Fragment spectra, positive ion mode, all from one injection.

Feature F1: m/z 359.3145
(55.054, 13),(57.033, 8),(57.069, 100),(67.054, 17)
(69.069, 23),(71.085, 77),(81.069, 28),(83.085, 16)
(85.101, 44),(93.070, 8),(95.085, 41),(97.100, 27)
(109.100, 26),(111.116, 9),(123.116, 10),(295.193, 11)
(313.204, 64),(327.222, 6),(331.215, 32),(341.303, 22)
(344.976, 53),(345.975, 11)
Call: Likely the lipid MG 18:0 (C21H42O4, [M+H]+). Estimated probability 0.85. RT = 15.0 min.
Peak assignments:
- 341.303 C21H41O3+
- 123.116 C9H15+
- 111.116 C8H15+
- 109.100 C8H13+
- 97.100 C7H13+
- 95.085 C7H11+
- 93.070 C7H9+
- 85.101 C6H13+
- 83.085 C6H11+
- 81.069 C6H9+
- 71.085 C5H11+
- 69.069 C5H9+
- 67.054 C5H7+
- 57.069 C4H9+
- 57.033 C3H5O+
- 55.054 C4H7+

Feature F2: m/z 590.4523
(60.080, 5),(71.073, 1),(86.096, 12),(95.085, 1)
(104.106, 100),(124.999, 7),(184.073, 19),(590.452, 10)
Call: A weak lead: LPC O-24:2, C32H64NO6P, [M+H]+. Estimated probability 0.66. RT = 15.0 min.
Peak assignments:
- 590.452 C32H65NO6P+ (precursor)
- 184.073 C5H15NO4P+
- 124.999 C2H6O4P+
- 104.106 C5H14NO+
- 86.096 C5H12N+
- 60.080 C3H10N+

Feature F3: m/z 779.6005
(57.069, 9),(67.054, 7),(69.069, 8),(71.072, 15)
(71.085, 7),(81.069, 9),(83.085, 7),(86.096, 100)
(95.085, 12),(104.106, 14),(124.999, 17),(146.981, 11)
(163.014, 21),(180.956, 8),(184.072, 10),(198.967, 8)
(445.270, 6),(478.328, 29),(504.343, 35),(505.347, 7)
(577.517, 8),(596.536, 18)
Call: Likely the lipid SM 38:2;O2 (C43H85N2O6P, [M+Na]+). Another ion of the same compound would help confirm this. Estimated probability 0.72. RT = 15.0 min.
Peak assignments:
- 596.536 C40H70NO2+
- 504.343 C26H51NO6P+
- 445.270 C23H42O6P+
- 146.981 C2H5NaO4P+
- 104.106 C5H14NO+
- 95.085 C7H11+
- 86.096 C5H12N+
- 83.085 C6H11+
- 81.069 C6H9+
- 71.085 C5H11+
- 69.069 C5H9+
- 67.054 C5H7+
- 57.069 C4H9+

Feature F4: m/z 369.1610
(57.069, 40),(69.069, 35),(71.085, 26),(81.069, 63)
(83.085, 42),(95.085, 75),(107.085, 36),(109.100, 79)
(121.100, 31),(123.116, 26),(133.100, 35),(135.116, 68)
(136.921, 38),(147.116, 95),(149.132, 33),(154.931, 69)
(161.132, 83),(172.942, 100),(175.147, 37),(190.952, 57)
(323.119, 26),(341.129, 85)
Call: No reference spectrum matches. No confident formula. Mass differences fit C2H4 to 341.129, C2H6O to 323.119. By mass alone: 161.132 C12H17+, 149.132 C11H17+, 147.116 C11H15+, 135.116 C10H15+, 133.100 C10H13+, 123.116 C9H15+, 121.100 C9H13+, 109.100 C8H13+, 107.085 C8H11+, 95.085 C7H11+, 83.085 C6H11+, 81.069 C6H9+, 71.085 C5H11+, 69.069 C5H9+, 57.069 C4H9+. RT = 15.0 min

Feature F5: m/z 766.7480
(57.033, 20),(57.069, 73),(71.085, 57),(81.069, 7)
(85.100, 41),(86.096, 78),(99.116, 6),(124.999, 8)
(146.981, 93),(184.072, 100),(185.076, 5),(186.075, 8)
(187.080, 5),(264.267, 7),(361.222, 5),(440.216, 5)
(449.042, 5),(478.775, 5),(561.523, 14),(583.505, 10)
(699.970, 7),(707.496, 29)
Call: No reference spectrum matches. No confident formula. By mass alone: 99.116 C7H15+, 86.096 C5H12N+, 85.100 C6H13+, 81.069 C6H9+, 71.085 C5H11+, 57.069 C4H9+, 57.033 C3H5O+. RT = 15.1 min

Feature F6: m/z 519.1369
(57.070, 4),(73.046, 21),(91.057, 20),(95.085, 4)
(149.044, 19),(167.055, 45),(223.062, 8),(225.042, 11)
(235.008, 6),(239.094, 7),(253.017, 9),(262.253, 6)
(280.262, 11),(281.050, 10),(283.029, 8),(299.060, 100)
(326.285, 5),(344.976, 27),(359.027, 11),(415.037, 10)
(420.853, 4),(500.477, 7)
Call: Reads as siloxane background ion. Estimated probability 0.95. RT = 15.1 min

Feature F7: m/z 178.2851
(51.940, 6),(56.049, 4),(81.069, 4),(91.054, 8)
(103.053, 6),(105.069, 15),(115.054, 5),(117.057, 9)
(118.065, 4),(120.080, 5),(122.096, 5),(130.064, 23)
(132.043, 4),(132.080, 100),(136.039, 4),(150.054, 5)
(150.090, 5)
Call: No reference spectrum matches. No confident formula. RT = 15.1 min

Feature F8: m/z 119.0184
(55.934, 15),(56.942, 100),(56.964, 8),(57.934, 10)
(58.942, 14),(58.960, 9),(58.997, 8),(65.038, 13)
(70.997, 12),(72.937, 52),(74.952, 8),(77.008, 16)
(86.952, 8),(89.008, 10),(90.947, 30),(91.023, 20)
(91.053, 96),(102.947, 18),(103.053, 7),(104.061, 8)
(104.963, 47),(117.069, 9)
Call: Reads as inorganic or metal-containing ion. A better scan would help confirm this. Estimated probability 0.78. RT = 15.1 min

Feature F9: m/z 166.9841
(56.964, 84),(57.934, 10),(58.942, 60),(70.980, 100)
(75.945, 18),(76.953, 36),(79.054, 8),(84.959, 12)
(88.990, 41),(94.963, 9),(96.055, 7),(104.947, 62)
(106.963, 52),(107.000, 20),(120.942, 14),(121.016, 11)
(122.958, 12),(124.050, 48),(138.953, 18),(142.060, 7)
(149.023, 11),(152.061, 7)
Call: Reads as inorganic or metal-containing ion. Estimated probability 0.80. RT = 15.1 min

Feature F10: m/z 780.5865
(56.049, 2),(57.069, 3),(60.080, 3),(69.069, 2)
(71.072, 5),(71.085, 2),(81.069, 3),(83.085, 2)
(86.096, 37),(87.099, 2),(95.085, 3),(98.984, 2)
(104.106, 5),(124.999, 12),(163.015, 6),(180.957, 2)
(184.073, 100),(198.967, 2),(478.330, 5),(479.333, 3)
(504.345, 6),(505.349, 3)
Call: Best ion formula, uncertain: C45H83NO7P+. A better scan would help confirm this. Estimated probability 0.63. RT = 15.1 min.
Peak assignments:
- 184.073 C5H15NO4P+
- 163.015 C5H8O4P+
- 124.999 C2H6O4P+
- 104.106 C5H14NO+
- 86.096 C5H12N+

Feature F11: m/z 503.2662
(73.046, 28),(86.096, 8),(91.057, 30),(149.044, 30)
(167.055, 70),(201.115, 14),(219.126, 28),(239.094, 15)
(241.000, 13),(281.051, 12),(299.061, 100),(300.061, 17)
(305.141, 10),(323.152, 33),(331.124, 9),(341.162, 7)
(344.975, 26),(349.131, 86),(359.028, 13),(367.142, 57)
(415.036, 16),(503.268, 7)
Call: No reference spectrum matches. No confident formula. By mass alone: 86.096 C5H12N+. RT = 15.1 min

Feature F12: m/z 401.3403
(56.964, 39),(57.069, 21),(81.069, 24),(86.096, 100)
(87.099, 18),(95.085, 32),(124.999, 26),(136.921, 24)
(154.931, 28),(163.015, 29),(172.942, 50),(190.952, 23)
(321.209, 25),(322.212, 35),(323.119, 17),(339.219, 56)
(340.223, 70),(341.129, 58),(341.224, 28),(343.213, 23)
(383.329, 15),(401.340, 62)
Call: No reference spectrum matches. No confident formula. Mass differences fit H2O to 383.329. By mass alone: 95.085 C7H11+, 86.096 C5H12N+, 81.069 C6H9+, 57.069 C4H9+. RT = 15.1 min

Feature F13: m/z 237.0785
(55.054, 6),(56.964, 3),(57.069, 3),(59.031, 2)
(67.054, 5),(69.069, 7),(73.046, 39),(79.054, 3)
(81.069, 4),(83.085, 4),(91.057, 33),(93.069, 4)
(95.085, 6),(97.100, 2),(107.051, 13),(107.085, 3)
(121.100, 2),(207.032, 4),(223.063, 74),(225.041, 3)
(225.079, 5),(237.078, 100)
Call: Reads as siloxane background ion. Estimated probability 0.95. RT = 15.1 min

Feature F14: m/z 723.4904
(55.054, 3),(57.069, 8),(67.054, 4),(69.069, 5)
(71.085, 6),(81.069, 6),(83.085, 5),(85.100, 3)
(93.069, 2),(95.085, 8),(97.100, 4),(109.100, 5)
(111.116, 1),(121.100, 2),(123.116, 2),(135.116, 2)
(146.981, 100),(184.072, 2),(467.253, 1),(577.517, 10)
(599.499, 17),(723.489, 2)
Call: Best ion formula, uncertain: C39H73NaO8P+. Another ion of the same compound would help confirm this. Estimated probability 0.77. RT = 15.1 min.
Peak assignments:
- 723.489 C39H73NaO8P+ (precursor)
- 599.499 C37H68NaO4+
- 577.517 C37H69O4+
- 146.981 C2H5NaO4P+
- 109.100 C8H13+
- 95.085 C7H11+
- 83.085 C6H11+
- 81.069 C6H9+
- 71.085 C5H11+
- 69.069 C5H9+
- 67.054 C5H7+
- 57.069 C4H9+

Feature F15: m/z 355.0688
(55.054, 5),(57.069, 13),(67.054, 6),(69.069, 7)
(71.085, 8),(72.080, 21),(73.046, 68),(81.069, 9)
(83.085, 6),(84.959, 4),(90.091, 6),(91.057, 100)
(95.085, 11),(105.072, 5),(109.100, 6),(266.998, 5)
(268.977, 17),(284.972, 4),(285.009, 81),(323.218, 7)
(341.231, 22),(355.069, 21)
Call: Reads as metal adduct ion. Estimated probability 0.97. RT = 15.1 min

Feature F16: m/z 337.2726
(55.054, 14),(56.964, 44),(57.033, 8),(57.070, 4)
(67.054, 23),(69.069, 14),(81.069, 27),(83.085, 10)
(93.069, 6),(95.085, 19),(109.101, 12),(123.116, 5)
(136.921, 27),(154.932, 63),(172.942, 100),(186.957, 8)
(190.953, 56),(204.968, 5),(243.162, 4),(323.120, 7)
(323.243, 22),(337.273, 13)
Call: Ion formula C21H37O3+; adduct and structure open. Much of the strong signal is not assigned to this ion. RT = 15.1 min

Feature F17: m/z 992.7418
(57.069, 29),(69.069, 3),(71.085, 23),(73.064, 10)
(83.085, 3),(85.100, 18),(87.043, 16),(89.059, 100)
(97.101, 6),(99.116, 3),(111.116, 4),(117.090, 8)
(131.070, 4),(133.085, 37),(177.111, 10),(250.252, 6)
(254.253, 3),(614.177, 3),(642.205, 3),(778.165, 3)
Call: [M+NH4]+ of C50H102O17; a weak lead is CCCCCCCCCCCCCCCCCCOCCOCCOCCOCCOCCOCCOCCOCCOCCOCCOCCOCCOCCOCCOCCOCCO or something close to it. Estimated probability 0.52. RT = 15.2 min.
Peak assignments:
- 250.252 C17H32N+
- 177.111 C8H17O4+
- 133.085 C6H13O3+
- 131.070 C6H11O3+
- 117.090 C6H13O2+
- 111.116 C8H15+
- 97.101 C7H13+
- 89.059 C4H9O2+
- 87.043 C4H7O2+
- 85.100 C6H13+
- 73.064 C4H9O+
- 71.085 C5H11+
- 57.069 C4H9+
Candidates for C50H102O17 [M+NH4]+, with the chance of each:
- 0.40 CCCCCCCCCCCCCCCCCCOCCOCCOCCOCCOCCOCCOCCOCCOCCOCCOCCOCCOCCOCCOCCOCCO
- 0.07 CC(C)CCCCCCCCCCCCCCCOCCOCCOCCOCCOCCOCCOCCOCCOCCOCCOCCOCCOCCOCCOCCOCCO
- 0.53 other

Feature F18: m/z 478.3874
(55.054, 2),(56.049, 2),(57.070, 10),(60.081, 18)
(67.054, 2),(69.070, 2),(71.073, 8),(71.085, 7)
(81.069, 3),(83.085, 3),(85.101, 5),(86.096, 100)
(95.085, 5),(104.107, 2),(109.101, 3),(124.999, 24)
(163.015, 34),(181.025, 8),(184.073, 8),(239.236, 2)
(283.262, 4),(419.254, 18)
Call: Best ion formula, uncertain: C29H52NO4+. A better scan would help confirm this. Estimated probability 0.79. RT = 15.2 min.
Peak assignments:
- 95.085 C7H11+
- 86.096 C5H12N+
- 85.101 C6H13+
- 71.085 C5H11+
- 60.081 C3H10N+
- 57.070 C4H9+

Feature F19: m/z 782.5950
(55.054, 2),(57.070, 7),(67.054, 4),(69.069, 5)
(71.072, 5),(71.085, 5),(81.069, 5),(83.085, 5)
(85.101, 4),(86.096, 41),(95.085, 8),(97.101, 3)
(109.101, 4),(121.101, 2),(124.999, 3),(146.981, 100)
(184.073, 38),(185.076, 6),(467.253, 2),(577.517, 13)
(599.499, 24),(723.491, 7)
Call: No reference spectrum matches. No confident formula. By mass alone: 95.085 C7H11+, 86.096 C5H12N+, 83.085 C6H11+, 81.069 C6H9+, 71.085 C5H11+, 69.069 C5H9+, 57.070 C4H9+. RT = 15.2 min

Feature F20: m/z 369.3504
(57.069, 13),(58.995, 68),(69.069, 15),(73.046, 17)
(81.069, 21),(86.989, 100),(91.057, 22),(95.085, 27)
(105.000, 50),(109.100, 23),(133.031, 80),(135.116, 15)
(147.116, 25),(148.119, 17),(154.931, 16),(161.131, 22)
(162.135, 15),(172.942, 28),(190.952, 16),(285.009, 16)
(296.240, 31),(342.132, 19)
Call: Ion formula C27H45+; adduct and structure open. A better scan would help confirm this. Much of the strong signal is not assigned to this ion. RT = 15.2 min

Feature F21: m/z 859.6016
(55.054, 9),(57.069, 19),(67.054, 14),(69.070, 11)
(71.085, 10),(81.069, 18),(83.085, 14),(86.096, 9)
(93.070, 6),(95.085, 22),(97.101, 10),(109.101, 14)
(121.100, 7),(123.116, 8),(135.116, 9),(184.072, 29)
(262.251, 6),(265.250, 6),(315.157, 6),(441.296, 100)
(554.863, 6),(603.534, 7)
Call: Best ion formula, uncertain: C52H84NaO8+. The call may need more than this one scan. Estimated probability 0.54. RT = 15.2 min.
Peak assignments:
- 441.296 C28H41O4+
- 315.157 C19H23O4+
- 265.250 C18H33O+
- 184.072 C9H12O4+•
- 135.116 C10H15+
- 123.116 C9H15+
- 121.100 C9H13+
- 109.101 C8H13+
- 97.101 C7H13+
- 95.085 C7H11+
- 93.070 C7H9+
- 83.085 C6H11+
- 81.069 C6H9+
- 71.085 C5H11+
- 69.070 C5H9+
- 67.054 C5H7+
- 57.069 C4H9+
- 55.054 C4H7+

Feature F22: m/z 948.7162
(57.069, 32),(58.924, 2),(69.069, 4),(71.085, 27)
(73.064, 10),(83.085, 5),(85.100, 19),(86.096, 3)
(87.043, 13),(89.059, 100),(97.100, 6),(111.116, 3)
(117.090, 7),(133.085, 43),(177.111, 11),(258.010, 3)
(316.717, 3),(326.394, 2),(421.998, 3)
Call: Ion C48H102NO16+, likely [M+NH4]+ of C48H98O16; structure open. Likely class: Organooxygen compounds. Estimated probability 0.79. RT = 15.2 min.
Peak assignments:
- 177.111 C8H17O4+
- 133.085 C6H13O3+
- 117.090 C6H13O2+
- 97.100 C7H13+
- 89.059 C4H9O2+
- 87.043 C4H7O2+
- 85.100 C6H13+
- 83.085 C6H11+
- 73.064 C4H9O+
- 71.085 C5H11+
- 57.069 C4H9+
Candidates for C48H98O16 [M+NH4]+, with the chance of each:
- 0.48 CCCCCCCCCCCCCCCCCCOCCOCCOCCOCCOCCOCCOCCOCCOCCOCCOCCOCCOCCOCCOCCO
- 0.52 other

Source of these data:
Organism or sample type: Homo sapiens
Acquired on: Orbitrap Fusion Lumos
This injection: material: plasma (NIST RM 8231 suite); method: C18 HSS T3, positive mode; group: suite 1 material C; extract: cold ethanol protein precipitation
Title: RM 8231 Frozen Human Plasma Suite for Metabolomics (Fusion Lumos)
